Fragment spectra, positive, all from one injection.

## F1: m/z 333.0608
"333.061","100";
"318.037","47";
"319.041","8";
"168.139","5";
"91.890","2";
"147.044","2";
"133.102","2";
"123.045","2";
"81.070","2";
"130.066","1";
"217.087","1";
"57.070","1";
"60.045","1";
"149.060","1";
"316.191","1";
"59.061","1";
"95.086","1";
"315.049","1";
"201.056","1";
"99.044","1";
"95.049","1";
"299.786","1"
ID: Ion C16H13O8+, likely [M+H]+ of C16H12O8; structure open. Confidence 0.86. Eluted at 3.5 min.
Peaks: m/z 333.061 C16H13O8+ precursor | m/z 318.037 C15H10O8+•
Ranked candidates for C16H12O8 [M+H]+: Annulatin, COc1c(-c2cc(O)c(O)c(O)c2)oc2cc(O)cc(O)c2c1=O: 0.39 | COc1c(-c2ccc(O)c(O)c2)oc2cc(OO)cc(O)c2c1=O: 0.08 | 5,6,8,3',4'-Pentahydroxy-7-methoxyflavone, COc1c(O)c(O)c2c(=O)cc(-c3ccc(O)c(O)c3)oc2c1O: 0.03 | not listed: 0.50

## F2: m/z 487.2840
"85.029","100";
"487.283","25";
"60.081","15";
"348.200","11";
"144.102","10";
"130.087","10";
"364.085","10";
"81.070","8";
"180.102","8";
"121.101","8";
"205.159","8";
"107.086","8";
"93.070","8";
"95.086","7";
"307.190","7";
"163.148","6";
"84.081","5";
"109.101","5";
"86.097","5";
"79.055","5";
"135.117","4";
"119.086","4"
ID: Formula candidates: C24H43N2O6S+ (score 0.70, explains 90%). Assuming C24H43N2O6S+: assigned ions: 307.190 C18H27O4+, 205.159 C14H21O+, 180.102 C10H14NO2+, 163.148 C12H19+, 144.102 C7H14NO2+, 135.117 C10H15+, 130.087 C6H12NO2+, 121.101 C9H13+, 119.086 C9H11+, 109.101 C8H13+, 107.086 C8H11+, 95.086 C7H11+, 93.070 C7H9+, 86.097 C5H12N+, 85.029 C4H5O2+, 84.081 C5H10N+, 81.070 C6H9+, 79.055 C6H7+, 60.081 C3H10N+. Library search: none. Eluted at 3.6 min.

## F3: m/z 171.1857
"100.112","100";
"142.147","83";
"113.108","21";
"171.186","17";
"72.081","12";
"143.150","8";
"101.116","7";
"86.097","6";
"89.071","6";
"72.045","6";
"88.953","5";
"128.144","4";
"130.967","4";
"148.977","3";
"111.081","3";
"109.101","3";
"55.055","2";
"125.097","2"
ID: Ion C10H23N2+, likely [M+H]+ of C10H22N2; structure open. Confidence 0.88. Eluted at 3.6 min.
Peaks: m/z 171.186 C10H23N2+ precursor | m/z 128.144 C8H18N+ (C2H5N lost) | m/z 113.108 C6H13N2+ (C4H10 lost) | m/z 100.112 C6H14N+ (C4H9N lost) | m/z 86.097 C5H12N+ (C5H11N lost) | m/z 72.081 C4H10N+ (C6H13N lost)
Ranked candidates for C10H22N2 [M+H]+: N,N,N',N'-tetraethylethene-1,2-diamine, CCN(C=CN(CC)CC)CC: 0.17 | not listed: 0.83

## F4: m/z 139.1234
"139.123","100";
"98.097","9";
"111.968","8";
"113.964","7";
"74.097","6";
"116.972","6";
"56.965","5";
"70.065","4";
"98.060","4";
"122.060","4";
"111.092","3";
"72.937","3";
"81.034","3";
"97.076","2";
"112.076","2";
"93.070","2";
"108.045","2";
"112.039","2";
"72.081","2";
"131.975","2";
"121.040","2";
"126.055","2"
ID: Tentative composition C8H15N2+. This spectrum alone may not be enough to confirm it. Eluted at 3.6 min.

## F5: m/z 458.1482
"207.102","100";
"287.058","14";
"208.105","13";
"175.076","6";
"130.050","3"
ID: Ion C20H28NO9S+, likely [M+NH4]+ of C20H24O9S; structure open. Confidence 0.81. Eluted at 3.6 min.
Peaks: m/z 287.058 C12H15O6S+ | m/z 207.102 C12H15O3+ | m/z 175.076 C11H11O2+

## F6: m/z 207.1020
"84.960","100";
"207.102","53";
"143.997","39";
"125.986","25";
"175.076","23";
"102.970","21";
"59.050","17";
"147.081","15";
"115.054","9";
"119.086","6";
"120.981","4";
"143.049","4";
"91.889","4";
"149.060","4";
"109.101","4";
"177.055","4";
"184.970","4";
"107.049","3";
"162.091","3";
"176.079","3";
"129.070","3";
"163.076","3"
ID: Probably not a sample metabolite as such: calcium adduct ion, CaC6H19N2O3+. A better scan would help confirm this. Confidence 0.74. Eluted at 3.6 min.

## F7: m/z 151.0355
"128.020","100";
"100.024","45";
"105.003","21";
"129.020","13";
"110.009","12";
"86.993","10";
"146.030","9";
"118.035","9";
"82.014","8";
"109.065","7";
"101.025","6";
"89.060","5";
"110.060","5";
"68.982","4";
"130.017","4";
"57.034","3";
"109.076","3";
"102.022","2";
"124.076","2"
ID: Probably not a sample metabolite as such: magnesium adduct ion, MgC5H7N2O2+. Confidence 0.79. Eluted at 3.6 min.

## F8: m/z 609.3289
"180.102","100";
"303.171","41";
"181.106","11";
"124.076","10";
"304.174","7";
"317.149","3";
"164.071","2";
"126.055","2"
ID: Tentative composition C33H45N4O7+. Class: Tetrapyrroles and derivatives. Confidence 0.87. Eluted at 3.6 min.
Peaks: m/z 303.171 C17H23N2O3+ | m/z 180.102 C10H14NO2+ | m/z 124.076 C7H10NO+

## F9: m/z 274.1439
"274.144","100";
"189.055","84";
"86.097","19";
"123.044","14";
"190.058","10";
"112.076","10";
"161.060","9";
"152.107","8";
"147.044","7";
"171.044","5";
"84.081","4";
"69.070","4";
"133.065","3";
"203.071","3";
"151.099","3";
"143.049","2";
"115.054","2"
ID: Tentatively O=C(C=CC=Cc1ccc(O)c(O)c1)N1CCCCC1 (C16H19NO3, [M+H]+). Class: Piperidines. Confidence 0.66. Eluted at 3.6 min.
Peaks: m/z 274.144 C16H20NO3+ precursor | m/z 189.055 C11H9O3+ (C5H11N lost) | m/z 171.044 C11H7O2+ | m/z 161.060 C10H9O2+ | m/z 152.107 C9H14NO+ | m/z 147.044 C9H7O2+ | m/z 133.065 C9H9O+ | m/z 123.044 C7H7O2+ | m/z 112.076 C6H10NO+ | m/z 86.097 C5H12N+ | m/z 84.081 C5H10N+ | m/z 69.070 C5H9+
Ranked candidates for C16H19NO3 [M+H]+: O=C(C=CC=Cc1ccc(O)c(O)c1)N1CCCCC1: 0.66 | not listed: 0.34

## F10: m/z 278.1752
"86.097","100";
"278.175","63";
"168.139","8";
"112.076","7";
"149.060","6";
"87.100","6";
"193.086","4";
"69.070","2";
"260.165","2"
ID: [M+H]+ of C16H23NO3, probably O=C(CCCCc1ccc(O)c(O)c1)N1CCCCC1. Class: Piperidines. Confidence 0.80. Eluted at 3.6 min.
Peaks: m/z 278.175 C16H24NO3+ precursor | m/z 168.139 C10H18NO+ from *CCCCC(=O)N1CCCCC1 | m/z 149.060 C9H9O2+ | m/z 112.076 C6H10NO+ from *C(=O)N1CCCCC1 | m/z 86.097 C5H12N+ from *N1CCCCC1
Ranked candidates for C16H23NO3 [M+H]+: O=C(CCCCc1ccc(O)c(O)c1)N1CCCCC1: 0.80 | not listed: 0.20

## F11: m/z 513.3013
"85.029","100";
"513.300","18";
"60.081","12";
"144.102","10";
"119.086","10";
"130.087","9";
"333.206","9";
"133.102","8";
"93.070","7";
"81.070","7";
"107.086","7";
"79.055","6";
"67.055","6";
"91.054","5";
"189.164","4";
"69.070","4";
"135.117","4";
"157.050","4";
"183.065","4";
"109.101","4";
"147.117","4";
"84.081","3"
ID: Low-mass fragments fit 144.102 C7H14NO2+, 133.102 C10H13+, 130.087 C6H12NO2+, 119.086 C9H11+, 107.086 C8H11+, 93.070 C7H9+, 91.054 C7H7+, 85.029 C4H5O2+, 81.070 C6H9+, 79.055 C6H7+, 67.055 C5H7+, 60.081 C3H10N+. Possible markers: 85.029 (the acylcarnitine marker). Formula candidates: C22H45N2O11+ (score 0.24, explains 100%). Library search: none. Eluted at 3.6 min.

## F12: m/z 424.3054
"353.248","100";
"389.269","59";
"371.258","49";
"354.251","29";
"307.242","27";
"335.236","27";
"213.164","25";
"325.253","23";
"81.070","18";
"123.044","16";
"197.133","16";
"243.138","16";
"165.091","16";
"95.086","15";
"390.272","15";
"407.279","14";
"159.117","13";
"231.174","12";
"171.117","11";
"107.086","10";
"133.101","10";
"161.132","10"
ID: Tentative composition C24H42NO5+. Class: Steroids and steroid derivatives. Confidence 0.84. Eluted at 3.6 min.
Peaks: m/z 407.279 C24H39O5+ (NH3 lost) | m/z 389.269 C24H37O4+ (H2O + NH3 lost) | m/z 371.258 C24H35O3+ (2 H2O + NH3 lost) | m/z 353.248 C24H33O2+ (H9NO3 lost) | m/z 325.253 C23H33O+ (CH9NO4 lost) | m/z 307.242 C23H31+ | m/z 231.174 C16H23O+ | m/z 213.164 C16H21+ | m/z 197.133 C15H17+ | m/z 171.117 C13H15+ | m/z 165.091 C10H13O2+ | m/z 161.132 C12H17+ | m/z 159.117 C12H15+ | m/z 133.101 C10H13+ | m/z 123.044 C7H7O2+ | m/z 107.086 C8H11+ | m/z 95.086 C7H11+ | m/z 81.070 C6H9+

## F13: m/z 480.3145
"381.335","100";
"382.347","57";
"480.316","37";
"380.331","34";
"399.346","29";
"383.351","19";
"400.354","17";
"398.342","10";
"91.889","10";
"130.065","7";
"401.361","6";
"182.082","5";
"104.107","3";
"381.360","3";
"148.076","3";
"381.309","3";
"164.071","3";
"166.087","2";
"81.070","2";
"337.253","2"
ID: Tentative composition C27H46NO4S+. A better scan would help confirm this. Eluted at 3.7 min.

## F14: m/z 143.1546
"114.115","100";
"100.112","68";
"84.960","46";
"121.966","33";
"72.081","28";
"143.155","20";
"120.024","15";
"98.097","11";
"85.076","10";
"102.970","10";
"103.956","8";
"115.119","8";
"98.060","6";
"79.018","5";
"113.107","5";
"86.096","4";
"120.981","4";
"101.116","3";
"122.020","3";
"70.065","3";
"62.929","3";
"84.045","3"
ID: Ion C8H19N2+, likely [M+H]+ of C8H18N2; structure open. Confidence 0.74. Eluted at 3.7 min.
Peaks: m/z 143.155 C8H19N2+ precursor | m/z 113.107 C6H13N2+ (C2H6 lost) | m/z 100.112 C6H14N+ (C2H5N lost) | m/z 98.097 C6H12N+ (C2H7N lost) | m/z 86.096 C5H12N+ (C3H7N lost) | m/z 85.076 C4H9N2+ (C4H10 lost) | m/z 72.081 C4H10N+ (C4H9N lost)

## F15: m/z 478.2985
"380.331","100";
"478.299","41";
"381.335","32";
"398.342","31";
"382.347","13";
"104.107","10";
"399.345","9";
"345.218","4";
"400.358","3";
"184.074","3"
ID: Tentative composition C27H44NO4S+. Class: Steroids and steroid derivatives. Confidence 0.63. Eluted at 3.7 min.
Peaks: m/z 478.299 C27H44NO4S+ precursor | m/z 398.342 C27H44NO+ (SO3 lost) | m/z 382.347 C27H44N+ (O4S lost) | m/z 380.331 C27H42N+ (H2O4S lost) | m/z 104.107 C5H14NO+

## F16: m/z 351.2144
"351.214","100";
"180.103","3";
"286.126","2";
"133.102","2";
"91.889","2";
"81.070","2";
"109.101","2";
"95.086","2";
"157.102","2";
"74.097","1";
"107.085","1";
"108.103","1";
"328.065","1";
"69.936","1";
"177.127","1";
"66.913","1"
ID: Composition C18H32NaO5+; not identified further. This ion alone may not settle the call. Eluted at 3.7 min.

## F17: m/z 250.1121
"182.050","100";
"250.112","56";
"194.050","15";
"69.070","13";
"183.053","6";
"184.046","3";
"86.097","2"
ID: Tentatively N-(3-methylbut-2-enyl)-2-methylsulfanyl-7H-purin-6-amine, CSc1nc(NCC=C(C)C)c2[nH]cnc2n1 (C11H15N5S, [M+H]+). Confidence 0.62. Eluted at 3.7 min.
Peaks: m/z 250.112 C11H16N5S+ precursor | m/z 194.050 C7H8N5S+ (C4H8 lost) | m/z 182.050 C6H8N5S+ (C5H8 lost) | m/z 69.070 C5H9+
Ranked candidates for C11H15N5S [M+H]+: N-(3-methylbut-2-enyl)-2-methylsulfanyl-7H-purin-6-amine, CSc1nc(NCC=C(C)C)c2[nH]cnc2n1: 0.62 | not listed: 0.38

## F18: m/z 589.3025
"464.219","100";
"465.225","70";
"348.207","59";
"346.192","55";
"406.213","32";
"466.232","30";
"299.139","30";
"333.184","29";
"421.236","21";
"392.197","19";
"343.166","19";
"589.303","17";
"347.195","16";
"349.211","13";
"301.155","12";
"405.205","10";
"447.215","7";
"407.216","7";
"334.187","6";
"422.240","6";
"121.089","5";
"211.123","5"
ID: Ion C33H41N4O6+, likely [M+H]+ of C33H40N4O6; structure open. Class: Tetrapyrroles and derivatives. Confidence 0.83. Eluted at 3.7 min.
Peaks: m/z 589.303 C33H41N4O6+ precursor | m/z 464.219 C26H30N3O5+ | m/z 421.236 C25H31N3O3+• | m/z 406.213 C24H28N3O3+ | m/z 405.205 C24H27N3O3+• | m/z 392.197 C23H26N3O3+ | m/z 348.207 C22H26N3O+ | m/z 346.192 C22H24N3O+ | m/z 343.166 C19H23N2O4+ | m/z 333.184 C21H23N3O+• | m/z 301.155 C17H21N2O3+ | m/z 299.139 C17H19N2O3+ | m/z 211.123 C14H15N2+
Ranked candidates for C33H40N4O6 [M+H]+: CC=C1C(=CC2=NC(=Cc3[nH]c(CC4NC(=O)C(CC)=C4C)c(C)c3CCC(=O)O)C(CCC(=O)O)=C2C)NC(=O)C1C (in silico): 0.10 | not listed: 0.90

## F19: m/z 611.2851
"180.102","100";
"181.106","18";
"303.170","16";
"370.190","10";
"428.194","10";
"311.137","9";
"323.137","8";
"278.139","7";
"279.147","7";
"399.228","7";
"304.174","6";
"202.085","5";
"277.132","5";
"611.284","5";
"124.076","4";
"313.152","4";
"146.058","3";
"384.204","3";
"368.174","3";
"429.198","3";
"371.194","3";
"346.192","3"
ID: Ion C33H40N4NaO6+, likely [M+Na]+ of C33H40N4O6; structure open. Class: Tetrapyrroles and derivatives. Confidence 0.78. Eluted at 3.7 min.
Peaks: m/z 611.284 C33H40N4NaO6+ precursor | m/z 428.194 C24H27N3NaO3+ | m/z 399.228 C23H31N2O4+ | m/z 370.190 C22H25N3NaO+ | m/z 323.137 C17H20N2NaO3+ | m/z 311.137 C16H20N2NaO3+ | m/z 303.170 C17H23N2O3+ | m/z 279.147 C16H20N2NaO+ | m/z 278.139 C15H20NO4+ | m/z 277.132 C16H18N2NaO+ | m/z 202.085 C10H13NNaO2+ | m/z 180.102 C10H14NO2+ | m/z 124.076 C7H10NO+
Ranked candidates for C33H40N4O6 [M+Na]+: C=CC1=C(C)C(Cc2[nH]c(Cc3[nH]c(CC4NC(=O)C(C)=C4C=C)c(C)c3CCC(=O)O)c(CCC(=O)O)c2C)NC1=O: 0.23 | not listed: 0.77

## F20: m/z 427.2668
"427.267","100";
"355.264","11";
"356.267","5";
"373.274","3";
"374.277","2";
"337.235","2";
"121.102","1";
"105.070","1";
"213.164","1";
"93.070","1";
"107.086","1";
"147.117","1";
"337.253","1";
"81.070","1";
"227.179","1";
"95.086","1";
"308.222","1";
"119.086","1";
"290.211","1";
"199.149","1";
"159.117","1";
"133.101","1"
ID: Composition C21H40NaO7+; not identified further. This ion alone may not settle the call. Eluted at 3.8 min.

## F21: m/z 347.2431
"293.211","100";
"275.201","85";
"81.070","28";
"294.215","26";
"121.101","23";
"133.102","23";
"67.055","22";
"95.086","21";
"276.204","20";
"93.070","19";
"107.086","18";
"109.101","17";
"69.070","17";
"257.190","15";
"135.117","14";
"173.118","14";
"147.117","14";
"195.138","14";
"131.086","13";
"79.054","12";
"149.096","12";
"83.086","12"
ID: Ion C18H35O6+, likely [M+H]+ of C18H34O6; structure open. Class: Fatty Acyls. Confidence 0.99. Eluted at 3.8 min.
Peaks: m/z 293.211 C18H29O3+ (3 H2O lost) | m/z 275.201 C18H27O2+ (H8O4 lost) | m/z 257.190 C18H25O+ (H10O5 lost) | m/z 173.118 C9H17O3+ | m/z 149.096 C10H13O+ | m/z 147.117 C11H15+ | m/z 135.117 C10H15+ | m/z 133.102 C10H13+ | m/z 131.086 C10H11+ | m/z 121.101 C9H13+ | m/z 109.101 C8H13+ | m/z 107.086 C8H11+ | m/z 95.086 C7H11+ | m/z 93.070 C7H9+ | m/z 83.086 C6H11+ | m/z 81.070 C6H9+ | m/z 79.054 C6H7+ | m/z 69.070 C5H9+ | m/z 67.055 C5H7+
Ranked candidates for C18H34O6 [M+H]+: Phloionic acid, O=C(O)CCCCCCCC(O)C(O)CCCCCCCC(=O)O: 0.30 | not listed: 0.70

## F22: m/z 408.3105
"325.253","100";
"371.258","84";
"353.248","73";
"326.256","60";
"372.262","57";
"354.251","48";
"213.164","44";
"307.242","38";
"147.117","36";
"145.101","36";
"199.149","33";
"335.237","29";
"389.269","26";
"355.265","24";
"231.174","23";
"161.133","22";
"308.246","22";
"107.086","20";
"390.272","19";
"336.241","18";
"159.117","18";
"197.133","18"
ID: Likely 12-Ketolithocholic acid, CC(CCC(=O)O)C1CCC2C3CCC4CC(O)CCC4(C)C3CC(=O)C12C or a close isomer (C24H38O4, [M+NH4]+). Class: Steroids and steroid derivatives. Confidence 0.82. Eluted at 3.8 min.
Peaks: m/z 355.265 C24H35O2+ (2 H2O + NH3 lost) | m/z 325.253 C23H33O+ (CH9NO3 lost) | m/z 307.242 C23H31+ | m/z 231.174 C16H23O+ | m/z 213.164 C16H21+ | m/z 199.149 C15H19+ | m/z 197.133 C15H17+ | m/z 161.133 C12H17+ | m/z 159.117 C12H15+ | m/z 147.117 C11H15+ | m/z 145.101 C11H13+ | m/z 107.086 C8H11+
Ranked candidates for C24H38O4 [M+NH4]+: 12-Ketolithocholic acid, CC(CCC(=O)O)C1CCC2C3CCC4CC(O)CCC4(C)C3CC(=O)C12C: 0.38 | 7alpha-hydroxy-3-oxo-5beta-cholan-24-oate, CC(CCC(=O)O)C1CCC2C3C(O)CC4CC(=O)CCC4(C)C3CCC12C: 0.08 | 7beta-Hydroxy-12-oxo-5beta-cholan-24-oic Acid, CC(CCC(=O)O)C1CCC2C3C(O)CC4CCCCC4(C)C3CC(=O)C12C: 0.05 | CC(CCC(=O)O)C1CCC2C3CC(=O)C4CC(O)CCC4(C)C3CCC12C: 0.03 | not listed: 0.46

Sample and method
Organism: Homo sapiens
Instrument: Q Exactive
Preparation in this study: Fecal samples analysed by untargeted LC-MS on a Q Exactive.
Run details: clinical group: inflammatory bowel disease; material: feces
Dataset: IBD Stool Samples Metabolomics
Keywords: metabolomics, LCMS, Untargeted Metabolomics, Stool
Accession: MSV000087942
